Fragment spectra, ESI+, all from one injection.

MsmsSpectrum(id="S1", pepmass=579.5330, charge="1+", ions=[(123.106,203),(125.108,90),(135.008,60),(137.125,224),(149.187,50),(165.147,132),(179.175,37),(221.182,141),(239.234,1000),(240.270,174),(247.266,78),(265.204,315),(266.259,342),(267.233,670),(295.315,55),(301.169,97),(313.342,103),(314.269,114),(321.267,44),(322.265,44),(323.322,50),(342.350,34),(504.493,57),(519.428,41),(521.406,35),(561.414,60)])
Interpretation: Best ion formula, uncertain: C37H71O4+. Retention 28.9 min.

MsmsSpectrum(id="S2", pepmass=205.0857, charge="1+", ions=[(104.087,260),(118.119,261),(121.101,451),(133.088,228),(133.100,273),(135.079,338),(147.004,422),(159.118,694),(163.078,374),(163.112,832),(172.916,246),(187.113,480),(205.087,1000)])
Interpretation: Best ion formula, uncertain: C12H13O3+. This scan alone may not settle the call. Retention 29.0 min.

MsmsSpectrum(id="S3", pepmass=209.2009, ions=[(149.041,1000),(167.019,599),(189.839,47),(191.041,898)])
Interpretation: Likely siloxane background ion. This scan alone may not settle the call. (p = 0.93). Retention 29.1 min.

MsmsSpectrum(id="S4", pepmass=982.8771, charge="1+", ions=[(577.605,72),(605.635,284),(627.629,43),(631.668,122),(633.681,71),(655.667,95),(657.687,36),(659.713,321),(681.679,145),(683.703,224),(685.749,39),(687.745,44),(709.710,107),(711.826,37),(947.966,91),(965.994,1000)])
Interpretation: Best ion formula, uncertain: C63H116NO6+. Retention 29.1 min.

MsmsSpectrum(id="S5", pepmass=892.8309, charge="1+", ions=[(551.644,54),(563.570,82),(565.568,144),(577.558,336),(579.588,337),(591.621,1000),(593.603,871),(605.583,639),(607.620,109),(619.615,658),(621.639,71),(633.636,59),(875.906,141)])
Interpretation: Best ion formula, uncertain: C56H110NO6+. This scan alone may not settle the call. Retention 29.2 min.

MsmsSpectrum(id="S6", pepmass=263.2689, ions=[(104.992,146),(132.138,1000,"C7H18NO+")])
Interpretation: Best ion formula, uncertain: C14H35N2O2+. (p = 0.74). Retention 29.2 min.

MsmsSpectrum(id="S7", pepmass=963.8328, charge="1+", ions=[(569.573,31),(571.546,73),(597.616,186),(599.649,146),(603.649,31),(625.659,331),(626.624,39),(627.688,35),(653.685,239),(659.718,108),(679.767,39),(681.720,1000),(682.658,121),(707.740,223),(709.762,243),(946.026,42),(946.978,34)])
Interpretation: Best ion formula, uncertain: C61H112NaO6+. This scan alone may not settle the call. Retention 29.4 min.

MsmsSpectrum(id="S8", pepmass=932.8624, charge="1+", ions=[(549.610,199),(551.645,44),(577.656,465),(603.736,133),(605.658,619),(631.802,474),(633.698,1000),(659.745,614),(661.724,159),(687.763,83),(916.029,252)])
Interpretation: Best ion formula, uncertain: C59H114NO6+. Retention 29.4 min.

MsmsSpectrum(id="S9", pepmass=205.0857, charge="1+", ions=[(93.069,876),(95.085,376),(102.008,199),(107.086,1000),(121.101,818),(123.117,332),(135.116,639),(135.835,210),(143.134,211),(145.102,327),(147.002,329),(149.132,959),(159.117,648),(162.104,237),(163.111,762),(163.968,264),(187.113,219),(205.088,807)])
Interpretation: Best ion formula, uncertain: C12H13O3+. This scan alone may not settle the call. Retention 29.4 min.

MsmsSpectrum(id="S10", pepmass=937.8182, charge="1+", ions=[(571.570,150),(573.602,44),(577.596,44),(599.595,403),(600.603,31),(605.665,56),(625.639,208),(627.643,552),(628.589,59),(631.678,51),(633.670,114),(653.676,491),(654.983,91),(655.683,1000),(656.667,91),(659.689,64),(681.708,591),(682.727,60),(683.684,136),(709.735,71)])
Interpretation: The ion is C59H110NaO6+. This scan alone may not settle the call. Retention 29.4 min.

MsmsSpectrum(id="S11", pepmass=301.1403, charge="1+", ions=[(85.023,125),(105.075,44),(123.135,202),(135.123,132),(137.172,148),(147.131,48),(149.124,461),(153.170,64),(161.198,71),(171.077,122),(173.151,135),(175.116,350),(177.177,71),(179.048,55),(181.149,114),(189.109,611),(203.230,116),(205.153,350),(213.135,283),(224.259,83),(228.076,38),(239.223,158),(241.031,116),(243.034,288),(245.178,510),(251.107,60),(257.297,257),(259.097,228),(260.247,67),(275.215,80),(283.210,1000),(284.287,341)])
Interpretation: Best ion formula, uncertain: C16H22NaO4+. This scan alone may not settle the call. Much of the strong signal is not assigned to this ion. Retention 29.4 min.

MsmsSpectrum(id="S12", pepmass=699.6033, charge="1+", ions=[(135.117,32),(147.117,47,"C11H15+"),(149.133,32),(161.132,53,"C12H17+"),(331.261,976,"C20H36NaO2+"),(369.352,141,"C27H45+"),(699.605,1000,"C47H80NaO2+ precursor")])
Interpretation: Likely the lipid CE 20:2 (C47H80O2, [M+Na]+). (p = 0.71). Retention 29.4 min.

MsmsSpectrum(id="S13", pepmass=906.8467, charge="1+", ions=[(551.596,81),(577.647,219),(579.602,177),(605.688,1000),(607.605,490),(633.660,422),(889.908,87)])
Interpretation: Best ion formula, uncertain: C57H112NO6+. This scan alone may not settle the call. Retention 29.4 min.

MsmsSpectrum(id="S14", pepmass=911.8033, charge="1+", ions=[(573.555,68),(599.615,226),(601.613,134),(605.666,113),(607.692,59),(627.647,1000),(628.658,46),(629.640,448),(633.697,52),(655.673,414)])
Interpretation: The ion is C57H108NaO6+. This scan alone may not settle the call. Retention 29.5 min.

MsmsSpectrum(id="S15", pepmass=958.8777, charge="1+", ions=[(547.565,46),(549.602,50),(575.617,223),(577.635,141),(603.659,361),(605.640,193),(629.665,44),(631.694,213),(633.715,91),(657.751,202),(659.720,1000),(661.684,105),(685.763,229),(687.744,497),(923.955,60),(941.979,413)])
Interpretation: Best ion formula, uncertain: C61H116NO6+. Retention 29.5 min.

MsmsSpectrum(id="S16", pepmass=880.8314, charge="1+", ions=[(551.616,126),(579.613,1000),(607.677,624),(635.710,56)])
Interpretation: The ion is C55H110NO6+. This scan alone may not settle the call. Retention 29.6 min.

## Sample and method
Sample origin: Homo sapiens
Acquired on: LTQ Orbitrap Velos
Preparation in this study: Lipids extracted from cell monolayers by chloroform/methanol (MPLEx); lipid phase analysed by LC-MS/MS on an LTQ Orbitrap Velos, positive mode.
Material: hepatocarcinoma cell line cells
Time: 8 h
Treatment: Ebola virus infection
Extract: chloroform/methanol lipid phase (MPLEx)
Method: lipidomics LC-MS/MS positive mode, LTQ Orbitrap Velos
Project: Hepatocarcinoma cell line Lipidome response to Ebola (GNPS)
Keywords: omics, lipidomics, Ebola
